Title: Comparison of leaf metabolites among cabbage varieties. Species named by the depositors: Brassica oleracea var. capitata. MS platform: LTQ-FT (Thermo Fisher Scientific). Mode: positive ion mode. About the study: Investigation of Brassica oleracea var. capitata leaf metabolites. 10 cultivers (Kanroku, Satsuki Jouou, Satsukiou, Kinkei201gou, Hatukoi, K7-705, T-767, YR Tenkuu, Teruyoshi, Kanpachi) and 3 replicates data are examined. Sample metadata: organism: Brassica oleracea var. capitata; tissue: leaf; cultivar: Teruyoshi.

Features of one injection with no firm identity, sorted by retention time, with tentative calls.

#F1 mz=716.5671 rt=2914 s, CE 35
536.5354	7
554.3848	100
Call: Tentative composition C40H78NO9+. This scan alone may not settle the call. Some main peaks are unassigned, so the spectrum may be mixed.

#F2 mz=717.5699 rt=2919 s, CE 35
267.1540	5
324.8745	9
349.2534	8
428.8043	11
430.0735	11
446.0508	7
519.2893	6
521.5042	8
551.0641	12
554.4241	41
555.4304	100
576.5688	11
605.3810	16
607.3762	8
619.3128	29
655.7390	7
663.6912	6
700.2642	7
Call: A weak lead: HexCer 34:1;O3, C40H77NO9, [M+H]+. The selected precursor is its M+1 isotope peak.

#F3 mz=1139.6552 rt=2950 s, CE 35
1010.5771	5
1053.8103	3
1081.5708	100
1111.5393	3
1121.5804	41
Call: [M+K]+ of C60H92N8O11; probably Aureobasidin A, CCC(C)C1NC(=O)C2CCCN2C(=O)C(Cc2ccccc2)N(C)C(=O)C(Cc2ccccc2)NC(=O)C(C(C)C)N(C)C(=O)C(C(C)CC)OC(=O)C(C(C)(C)O)N(C)C(=O)C(CC(C)C)NC(=O)C(C(C)C)N(C)C1=O or a near isomer. This ion alone may not settle the call.
Fragment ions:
- 1081.5708: C56H82KN8O11+ (loss of C4H10)

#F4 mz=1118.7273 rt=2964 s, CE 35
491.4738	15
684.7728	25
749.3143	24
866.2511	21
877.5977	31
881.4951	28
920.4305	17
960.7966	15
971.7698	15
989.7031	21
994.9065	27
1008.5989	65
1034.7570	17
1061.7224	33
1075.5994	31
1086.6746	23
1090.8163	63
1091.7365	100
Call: Tentative composition C60H96N9O11+. This ion alone may not settle the call. Some main peaks are unassigned, so the spectrum may be mixed.

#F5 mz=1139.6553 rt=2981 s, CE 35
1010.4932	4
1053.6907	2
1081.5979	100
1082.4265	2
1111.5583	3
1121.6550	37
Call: [M+K]+ of C60H92N8O11; probably Aureobasidin A, CCC(C)C1NC(=O)C2CCCN2C(=O)C(Cc2ccccc2)N(C)C(=O)C(Cc2ccccc2)NC(=O)C(C(C)C)N(C)C(=O)C(C(C)CC)OC(=O)C(C(C)(C)O)N(C)C(=O)C(CC(C)C)NC(=O)C(C(C)C)N(C)C1=O or a near isomer. This ion alone may not settle the call.
Fragment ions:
- 1081.5979: C58H86KN6O11+ (loss of C2H6N2)

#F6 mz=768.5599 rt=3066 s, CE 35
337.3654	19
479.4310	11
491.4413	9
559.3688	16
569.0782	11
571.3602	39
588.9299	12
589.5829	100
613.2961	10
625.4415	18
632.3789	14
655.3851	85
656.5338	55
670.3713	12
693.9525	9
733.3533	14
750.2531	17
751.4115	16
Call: Tentative composition C43H78NO10+. This scan alone may not settle the call. Some main peaks are unassigned, so the spectrum may be mixed.

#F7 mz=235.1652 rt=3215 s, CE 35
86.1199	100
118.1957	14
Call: Ion formula C10H23N2O4+; adduct and structure open. This scan alone may not settle the call. Some main peaks are unassigned, so the spectrum may be mixed. The spectrum may be mixed.

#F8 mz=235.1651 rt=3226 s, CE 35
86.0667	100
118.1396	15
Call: Ion formula C10H23N2O4+; adduct and structure open. This scan alone may not settle the call. Some main peaks are unassigned, so the spectrum may be mixed. The spectrum may be mixed.

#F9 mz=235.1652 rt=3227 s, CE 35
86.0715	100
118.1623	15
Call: Ion formula C10H23N2O4+; adduct and structure open. This scan alone may not settle the call. The spectrum may be mixed.

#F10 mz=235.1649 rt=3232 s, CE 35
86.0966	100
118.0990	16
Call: Ion formula C10H23N2O4+; adduct and structure open. This scan alone may not settle the call. The spectrum may be mixed.
Fragment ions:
- 86.0966: C5H12N+

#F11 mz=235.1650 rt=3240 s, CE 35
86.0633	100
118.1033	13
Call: Ion formula C10H23N2O4+; adduct and structure open. This scan alone may not settle the call. Some main peaks are unassigned, so the spectrum may be mixed. The spectrum may be mixed.

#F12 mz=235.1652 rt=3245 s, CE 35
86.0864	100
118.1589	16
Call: Ion formula C10H23N2O4+; adduct and structure open. This scan alone may not settle the call. Some main peaks are unassigned, so the spectrum may be mixed. The spectrum may be mixed.

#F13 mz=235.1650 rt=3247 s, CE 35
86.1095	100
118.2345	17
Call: Ion formula C10H23N2O4+; adduct and structure open. This scan alone may not settle the call. The spectrum may be mixed.

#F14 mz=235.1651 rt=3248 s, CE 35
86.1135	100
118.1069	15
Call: Ion formula C10H23N2O4+; adduct and structure open. This scan alone may not settle the call. Some main peaks are unassigned, so the spectrum may be mixed. The spectrum may be mixed.

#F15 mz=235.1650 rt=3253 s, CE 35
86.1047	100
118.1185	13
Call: Ion formula C10H23N2O4+; adduct and structure open. This scan alone may not settle the call. Some main peaks are unassigned, so the spectrum may be mixed. The spectrum may be mixed.

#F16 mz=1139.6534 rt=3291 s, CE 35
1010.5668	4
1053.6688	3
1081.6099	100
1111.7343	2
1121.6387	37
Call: [M+K]+ of C60H92N8O11; a weak lead is Aureobasidin A, CCC(C)C1NC(=O)C2CCCN2C(=O)C(Cc2ccccc2)N(C)C(=O)C(Cc2ccccc2)NC(=O)C(C(C)C)N(C)C(=O)C(C(C)CC)OC(=O)C(C(C)(C)O)N(C)C(=O)C(CC(C)C)NC(=O)C(C(C)C)N(C)C1=O or something close to it. This ion alone may not settle the call.
Fragment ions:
- 1081.6099: C57H86KN8O10+ (loss of C3H6O)
- 1121.6387: C60H90KN8O10+ (loss of H2O)

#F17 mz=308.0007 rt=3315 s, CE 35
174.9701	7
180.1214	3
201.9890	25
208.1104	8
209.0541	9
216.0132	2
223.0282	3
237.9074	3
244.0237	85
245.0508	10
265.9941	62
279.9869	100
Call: Reads as inorganic or metal-containing ion. This scan alone may not settle the call.

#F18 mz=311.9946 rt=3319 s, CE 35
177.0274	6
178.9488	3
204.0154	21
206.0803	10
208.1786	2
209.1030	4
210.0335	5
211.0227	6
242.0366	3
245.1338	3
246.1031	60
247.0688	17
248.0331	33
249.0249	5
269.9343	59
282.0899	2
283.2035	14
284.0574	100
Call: Reads as metal adduct ion. This scan alone may not settle the call.

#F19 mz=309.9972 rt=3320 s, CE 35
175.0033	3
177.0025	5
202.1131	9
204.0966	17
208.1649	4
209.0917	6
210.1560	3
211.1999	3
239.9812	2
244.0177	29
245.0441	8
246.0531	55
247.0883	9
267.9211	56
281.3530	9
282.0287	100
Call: Reads as inorganic or metal-containing ion. This scan alone may not settle the call.

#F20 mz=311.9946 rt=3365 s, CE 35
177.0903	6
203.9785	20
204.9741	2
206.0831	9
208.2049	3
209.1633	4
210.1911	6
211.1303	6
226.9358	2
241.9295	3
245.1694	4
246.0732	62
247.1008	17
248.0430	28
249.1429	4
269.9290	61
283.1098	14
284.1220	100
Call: Reads as inorganic or metal-containing ion. This scan alone may not settle the call.

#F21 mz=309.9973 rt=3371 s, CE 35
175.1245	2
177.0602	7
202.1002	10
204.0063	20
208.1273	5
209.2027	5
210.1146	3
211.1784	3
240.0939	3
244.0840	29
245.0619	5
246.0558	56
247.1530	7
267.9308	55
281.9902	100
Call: Reads as inorganic or metal-containing ion. This scan alone may not settle the call.

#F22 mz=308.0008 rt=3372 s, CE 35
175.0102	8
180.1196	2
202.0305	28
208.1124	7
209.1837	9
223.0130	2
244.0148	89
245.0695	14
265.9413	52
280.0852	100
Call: Reads as inorganic or metal-containing ion. This scan alone may not settle the call.

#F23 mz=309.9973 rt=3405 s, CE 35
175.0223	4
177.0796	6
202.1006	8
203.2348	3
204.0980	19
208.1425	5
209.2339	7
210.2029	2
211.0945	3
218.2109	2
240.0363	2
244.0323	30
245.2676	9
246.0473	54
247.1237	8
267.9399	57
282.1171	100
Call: Reads as inorganic or metal-containing ion. This scan alone may not settle the call.
